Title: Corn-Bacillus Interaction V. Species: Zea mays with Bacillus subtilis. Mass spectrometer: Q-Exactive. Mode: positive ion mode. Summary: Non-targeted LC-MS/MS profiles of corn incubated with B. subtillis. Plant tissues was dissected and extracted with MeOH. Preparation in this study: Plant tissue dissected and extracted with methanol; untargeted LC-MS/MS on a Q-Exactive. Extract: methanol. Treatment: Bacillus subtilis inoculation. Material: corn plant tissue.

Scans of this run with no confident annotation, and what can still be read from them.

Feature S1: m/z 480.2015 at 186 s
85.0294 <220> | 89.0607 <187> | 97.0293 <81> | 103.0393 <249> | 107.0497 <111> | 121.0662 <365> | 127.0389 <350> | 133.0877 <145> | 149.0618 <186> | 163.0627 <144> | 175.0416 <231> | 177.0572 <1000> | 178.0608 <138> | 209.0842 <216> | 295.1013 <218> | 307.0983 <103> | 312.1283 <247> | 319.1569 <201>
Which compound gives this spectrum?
Likely formula C27H29NO7 ([M+H]+, ion C27H30NO7+). A better scan would help confirm this.
Assigned peaks: 85.0294 C4H5O2+; 97.0293 C5H5O2+; 103.0393 C4H7O3+; 107.0497 C7H7O+; 127.0389 C6H7O3+; 163.0627 C9H9NO2+•; 177.0572 C13H7N+•; 209.0842 C14H11NO+•; 319.1569 C21H21NO2+•
Structure candidates for C27H29NO7 [M+H]+, most likely first: COc1cc(C=CC(=O)NCCc2ccc(O)cc2)ccc1OC(CO)C(O)c1ccc(O)cc1 (in silico) (0.13); something else (0.87)

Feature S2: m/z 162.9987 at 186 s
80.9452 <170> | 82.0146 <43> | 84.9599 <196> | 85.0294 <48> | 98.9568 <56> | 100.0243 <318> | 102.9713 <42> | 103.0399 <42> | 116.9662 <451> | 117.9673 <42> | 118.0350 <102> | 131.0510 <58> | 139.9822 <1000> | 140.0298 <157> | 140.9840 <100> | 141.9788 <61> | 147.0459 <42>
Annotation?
Reads as inorganic or metal-containing ion. A better scan would help confirm this.

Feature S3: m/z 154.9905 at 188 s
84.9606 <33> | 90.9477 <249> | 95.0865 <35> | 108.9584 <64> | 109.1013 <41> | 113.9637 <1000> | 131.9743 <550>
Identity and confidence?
Probably not a sample metabolite as such: iron adduct ion, FeC4H7N2O+.

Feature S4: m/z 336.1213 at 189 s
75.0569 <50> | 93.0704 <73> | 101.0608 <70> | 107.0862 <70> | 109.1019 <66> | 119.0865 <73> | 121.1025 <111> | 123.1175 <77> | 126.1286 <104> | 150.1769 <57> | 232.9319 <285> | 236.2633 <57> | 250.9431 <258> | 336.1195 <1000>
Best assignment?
Ion formula C18H19NNaO4+; adduct and structure open. Another ion of the same compound would help confirm this.

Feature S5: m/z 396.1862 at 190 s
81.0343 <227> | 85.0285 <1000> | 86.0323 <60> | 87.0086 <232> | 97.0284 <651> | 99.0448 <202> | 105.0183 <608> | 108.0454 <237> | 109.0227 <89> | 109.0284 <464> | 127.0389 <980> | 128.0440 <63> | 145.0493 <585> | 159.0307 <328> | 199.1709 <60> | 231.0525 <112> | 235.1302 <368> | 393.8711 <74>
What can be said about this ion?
Ion formula probably C16H30NO10+.
Assigned peaks: 81.0343 C5H5O+; 85.0285 C4H5O2+; 87.0086 C3H3O3+; 97.0284 C5H5O2+; 99.0448 C5H7O2+; 105.0183 C3H5O4+; 109.0284 C6H5O2+; 127.0389 C6H7O3+; 145.0493 C6H9O4+; 159.0307 C9H5NO2+•

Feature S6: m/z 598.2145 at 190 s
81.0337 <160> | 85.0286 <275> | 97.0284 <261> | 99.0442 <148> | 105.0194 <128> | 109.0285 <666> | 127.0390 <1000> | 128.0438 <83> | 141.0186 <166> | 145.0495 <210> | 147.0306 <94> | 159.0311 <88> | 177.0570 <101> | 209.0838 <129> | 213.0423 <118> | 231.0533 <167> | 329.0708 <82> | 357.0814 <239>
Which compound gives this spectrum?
Small ions: 141.0186 C6H5O4+, 127.0390 C6H7O3+, 109.0285 C6H5O2+, 99.0442 C5H7O2+, 97.0284 C5H5O2+, 85.0286 C4H5O2+, 81.0337 C5H5O+. No confident formula. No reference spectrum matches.

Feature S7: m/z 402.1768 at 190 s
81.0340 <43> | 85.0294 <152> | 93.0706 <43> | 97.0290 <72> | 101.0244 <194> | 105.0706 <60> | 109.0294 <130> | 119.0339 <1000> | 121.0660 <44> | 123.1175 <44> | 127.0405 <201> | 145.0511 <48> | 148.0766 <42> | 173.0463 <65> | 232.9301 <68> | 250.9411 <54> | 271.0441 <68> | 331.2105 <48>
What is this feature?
Likely formula C18H24O9 ([M+NH4]+, ion C18H28NO9+). A better scan would help confirm this.
Assigned peaks: 81.0340 C5H5O+; 85.0294 C4H5O2+; 93.0706 C7H9+; 97.0290 C5H5O2+; 101.0244 C4H5O3+; 105.0706 C8H9+; 109.0294 C6H5O2+; 119.0339 C4H7O4+; 123.1175 C9H15+; 271.0441 C11H11O8+

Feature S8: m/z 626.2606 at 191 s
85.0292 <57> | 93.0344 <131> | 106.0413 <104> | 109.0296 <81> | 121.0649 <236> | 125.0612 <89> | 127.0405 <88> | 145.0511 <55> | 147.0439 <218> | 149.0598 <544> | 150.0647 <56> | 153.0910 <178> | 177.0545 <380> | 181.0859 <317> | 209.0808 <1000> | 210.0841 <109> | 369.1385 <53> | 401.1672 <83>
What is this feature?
Ion formula probably C33H40NO11+.
Assigned peaks: 85.0292 C4H5O2+; 93.0344 C6H5O+; 106.0413 C7H6O+•; 121.0649 C8H9O+; 147.0439 C9H7O2+; 149.0598 C9H9O2+; 153.0910 C9H13O2+; 177.0545 C10H9O3+; 181.0859 C10H13O3+; 209.0808 C11H13O4+; 369.1385 C14H25O11+
